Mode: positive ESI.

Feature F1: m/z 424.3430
407.3171 : 1000 C25H43O4+ (NH3 lost); 424.3458 : 522 C25H46NO4+ precursor; 315.2682 : 338 C22H35O+ (C3H11NO3 lost); 407.4066 : 194; 351.3457 : 174; 297.2558 : 152 C22H33+ (C3H13NO4 lost); 239.1471 : 119; 389.3108 : 102;
84.0820 : 92; 123.1161 : 87 C9H15+; 285.2987 : 67; 333.2808 : 65 C22H37O2+ (C3H9NO2 lost); 203.1794 : 58 C15H23+; 389.2933 : 56; 135.1191 : 53; 284.2924 : 49;
58.0679 : 47; 133.0991 : 45; 350.3420 : 45 C23H44NO+ (C2H2O3 lost); 177.1273 : 44 C12H17O+; 217.1943 : 43 C16H25+; 147.1178 : 43 C11H15+; 131.0851 : 43 C10H11+; 159.1161 : 41 C12H15+;
95.0879 : 41; 145.1027 : 40; 124.1216 : 38; 121.1011 : 37
Interpretation: A weak lead: MG 22:4, C25H42O4, [M+NH4]+. Confidence 0.53. Observed at 2.8 min.

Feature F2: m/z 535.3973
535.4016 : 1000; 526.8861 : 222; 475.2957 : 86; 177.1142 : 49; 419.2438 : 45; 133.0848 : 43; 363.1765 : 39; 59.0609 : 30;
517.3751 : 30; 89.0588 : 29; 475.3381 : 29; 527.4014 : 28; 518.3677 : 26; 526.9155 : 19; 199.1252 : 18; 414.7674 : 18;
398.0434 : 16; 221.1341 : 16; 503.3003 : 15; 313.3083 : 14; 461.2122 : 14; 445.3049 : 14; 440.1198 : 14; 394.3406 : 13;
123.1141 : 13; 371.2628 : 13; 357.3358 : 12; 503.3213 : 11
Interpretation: By mass alone: 89.0588 C4H9O2+, 59.0609 C2H7N2+. No confident formula. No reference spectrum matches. Observed at 2.9 min.

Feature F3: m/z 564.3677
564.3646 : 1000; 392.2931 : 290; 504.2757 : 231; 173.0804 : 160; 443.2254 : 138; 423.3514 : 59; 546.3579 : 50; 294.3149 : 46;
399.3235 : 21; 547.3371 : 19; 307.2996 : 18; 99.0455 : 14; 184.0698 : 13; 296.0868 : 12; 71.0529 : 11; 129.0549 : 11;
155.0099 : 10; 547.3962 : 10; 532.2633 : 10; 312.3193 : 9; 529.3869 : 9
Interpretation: Losses from the precursor: H2O to 546.3579, C2H8NO4P to 423.3514. No confident formula. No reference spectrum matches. Observed at 2.9 min.

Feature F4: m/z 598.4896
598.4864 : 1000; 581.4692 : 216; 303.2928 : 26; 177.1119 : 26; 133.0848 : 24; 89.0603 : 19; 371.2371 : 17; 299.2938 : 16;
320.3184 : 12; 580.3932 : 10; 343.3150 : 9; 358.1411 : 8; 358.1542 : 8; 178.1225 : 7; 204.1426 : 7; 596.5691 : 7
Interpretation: The ion is C31H68NO9+. This scan alone may not settle the call. Observed at 2.9 min.

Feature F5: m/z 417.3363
417.3330 : 1000 C27H45O3+ precursor; 399.3262 : 503 C27H43O2+ (H2O lost); 381.3136 : 188 C27H41O+ (2 H2O lost); 353.3192 : 162 C26H41+ (CH2O2 + H2O lost); 371.3234 : 74; 363.3078 : 53; 191.1083 : 51; 400.3185 : 50;
382.3358 : 40; 335.1291 : 33; 227.1803 : 32 C17H23+ (C10H22O3 lost); 269.1844 : 28; 287.2040 : 27; 184.0710 : 27; 353.2765 : 26; 364.3036 : 25;
215.1361 : 24; 145.1004 : 22 C11H13+; 185.1273 : 21; 313.2953 : 20; 157.0990 : 20; 339.3169 : 19; 382.3198 : 18; 133.0994 : 18;
400.3470 : 17; 59.0601 : 17; 245.1548 : 16; 241.1871 : 16
Interpretation: C27H45O3+; most likely C27H44O3 as [M+H]+. No structure assigned. This scan alone may not settle the call. Confidence 0.81. Observed at 2.9 min.
Possible structures for C27H44O3 [M+H]+ (probability): 32% Secalciferol, C=C1CCC(O)CC1=CC=C1CCCC2(C)C1CCC2C(C)CCC(O)C(C)(C)O | 25% Tacalcitol, C=C1C(=CC=C2CCCC3(C)C2CCC3C(C)CCC(O)C(C)C)CC(O)CC1O | 3% 3-hydroxy-5-cholestenoic acid, CC(CCCC(C)C1CCC2C3CC=C4CC(O)CCC4(C)C3CCC12C)C(=O)O | 40% none of these

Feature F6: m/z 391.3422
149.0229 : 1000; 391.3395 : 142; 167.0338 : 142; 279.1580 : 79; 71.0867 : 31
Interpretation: Ion formula probably C22H47O5+. This spectrum alone may not be enough to confirm it. Observed at 3.0 min.

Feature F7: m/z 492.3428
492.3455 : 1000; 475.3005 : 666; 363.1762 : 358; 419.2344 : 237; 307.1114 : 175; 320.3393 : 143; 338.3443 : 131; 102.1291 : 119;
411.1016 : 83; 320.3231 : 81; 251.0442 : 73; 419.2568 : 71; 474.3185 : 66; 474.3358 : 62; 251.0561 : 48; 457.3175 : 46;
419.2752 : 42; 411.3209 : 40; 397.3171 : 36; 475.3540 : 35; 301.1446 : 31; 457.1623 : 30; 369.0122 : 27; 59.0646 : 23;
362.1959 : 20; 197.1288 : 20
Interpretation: Ion formula probably C25H51NO6P+. This scan alone may not settle the call. Observed at 3.0 min.

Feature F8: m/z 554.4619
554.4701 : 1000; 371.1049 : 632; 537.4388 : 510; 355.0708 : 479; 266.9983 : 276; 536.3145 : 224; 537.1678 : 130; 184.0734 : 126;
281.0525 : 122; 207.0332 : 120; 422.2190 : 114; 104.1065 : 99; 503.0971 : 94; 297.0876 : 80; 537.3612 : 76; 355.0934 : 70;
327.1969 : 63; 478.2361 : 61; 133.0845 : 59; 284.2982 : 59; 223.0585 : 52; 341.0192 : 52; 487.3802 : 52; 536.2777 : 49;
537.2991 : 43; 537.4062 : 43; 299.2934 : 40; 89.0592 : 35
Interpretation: By mass alone: 104.1065 C5H14NO+, 89.0592 C4H9O2+. No confident formula. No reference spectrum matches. Observed at 3.0 min.

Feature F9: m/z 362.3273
327.2894 : 1000 C20H39O3+ (H2O + NH3 lost); 345.3002 : 531 C20H41O4+ (NH3 lost); 253.2530 : 230 C17H33O+ (C3H11NO3 lost); 362.3260 : 150 C20H44NO4+ precursor; 271.2623 : 58 C17H35O2+ (C3H9NO2 lost); 95.0861 : 35; 71.0868 : 34; 57.0726 : 31
Interpretation: Likely the lipid MG 17:0 (C20H40O4, [M+NH4]+). Confidence 0.83. Observed at 3.1 min.

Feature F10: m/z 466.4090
449.3832 : 1000 C25H53O6+ (NH3 lost); 466.4088 : 604 C25H56NO6+ precursor; 294.3149 : 108; 239.1488 : 88 C10H23O6+; 406.2192 : 86; 312.3229 : 80; 431.2493 : 76; 448.4146 : 71;
448.3246 : 71; 133.0855 : 67; 413.3153 : 63; 184.0717 : 55; 419.3664 : 46; 449.2474 : 45; 324.2263 : 40; 89.0626 : 34
Interpretation: Tentatively CCCCCCCCCCCCCCCOCCOCCOCCOCCOCCO or a related isomer (C25H52O6, [M+NH4]+). Class: Organooxygen compounds. This scan alone may not settle the call. Confidence 0.54. Observed at 3.1 min.
Possible structures for C25H52O6 [M+NH4]+ (probability): 54% CCCCCCCCCCCCCCCOCCOCCOCCOCCOCCO | 46% none of these

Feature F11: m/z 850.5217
850.5221 : 1000 C44H78NNaO11P+ precursor; 791.4470 : 188 C41H69NaO11P+ (C3H9N lost); 667.4523 : 135; 832.5109 : 16 C44H76NNaO10P+ (H2O lost); 577.5162 : 9; 184.0725 : 6
Interpretation: C44H78NNaO11P+; most likely C44H78NO11P as [M+Na]+. No structure assigned. Confidence 0.98. Observed at 3.1 min.
Possible structures for C44H78NO11P [M+Na]+ (probability): 25% CCCCCC=CCC1C(=CC2OC2CCCC(=O)OC(COC(=O)CCCCCCCCCCCCCCC)COP(=O)([O-])OCC[N+](C)(C)C)C(=O)CC1O | 7% CCCCCC=CCC=CCCCCCCCC(=O)OCC(COP(=O)([O-])OCC[N+](C)(C)C)OC(=O)CC=CCC1C(O)CC(O)C1C=CC(O)CCCCC | 6% CCCCCC=CCC=CCCCCCCCC(=O)OC(COC(=O)CC=CCC1C(O)CC(O)C1C=CC(O)CCCCC)COP(=O)([O-])OCC[N+](C)(C)C | 62% none of these

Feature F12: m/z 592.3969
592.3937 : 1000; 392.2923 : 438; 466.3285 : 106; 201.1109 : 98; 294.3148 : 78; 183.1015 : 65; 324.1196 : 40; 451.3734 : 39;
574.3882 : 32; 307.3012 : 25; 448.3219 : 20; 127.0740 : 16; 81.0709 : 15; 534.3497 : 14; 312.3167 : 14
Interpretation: Tentative formulas, best first: C32H54N3O7+ (score 0.18, explains 94%). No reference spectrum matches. Observed at 3.2 min.

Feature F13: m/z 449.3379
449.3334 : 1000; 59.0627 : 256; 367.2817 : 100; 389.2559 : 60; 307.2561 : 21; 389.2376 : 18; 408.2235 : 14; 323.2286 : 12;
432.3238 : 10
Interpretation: Ion formula probably C26H45N2O4+. Another ion of the same compound would help confirm this. Observed at 3.2 min.

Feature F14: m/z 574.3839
574.3806 : 1000 C28H58NNaO7P+ precursor; 279.1596 : 750 C16H23O4+; 149.0228 : 413 C8H5O3+; 205.0858 : 343 C12H13O3+; 515.3104 : 229 C25H49NaO7P+ (C3H9N lost); 306.1064 : 38 C10H22NNaO6P+; 296.1873 : 35; 369.3436 : 28;
104.1060 : 25
Interpretation: C28H58NNaO7P+; most likely C28H58NO7P as [M+Na]+. No structure assigned. Class: Glycerophospholipids. Confidence 0.77. Observed at 3.2 min.

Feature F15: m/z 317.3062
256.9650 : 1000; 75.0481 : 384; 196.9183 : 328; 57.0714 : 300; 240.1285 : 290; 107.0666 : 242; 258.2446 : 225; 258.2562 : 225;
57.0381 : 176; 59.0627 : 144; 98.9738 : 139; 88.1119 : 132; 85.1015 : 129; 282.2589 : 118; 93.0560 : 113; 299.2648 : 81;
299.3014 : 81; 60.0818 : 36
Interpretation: By mass alone: 88.1119 C5H14N+, 85.1015 C6H13+. No confident formula. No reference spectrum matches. Observed at 3.3 min.

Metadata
Species: Mus musculus
Sample: genotype: wild type; material: macrophages; method: QTOF positive mode
Study: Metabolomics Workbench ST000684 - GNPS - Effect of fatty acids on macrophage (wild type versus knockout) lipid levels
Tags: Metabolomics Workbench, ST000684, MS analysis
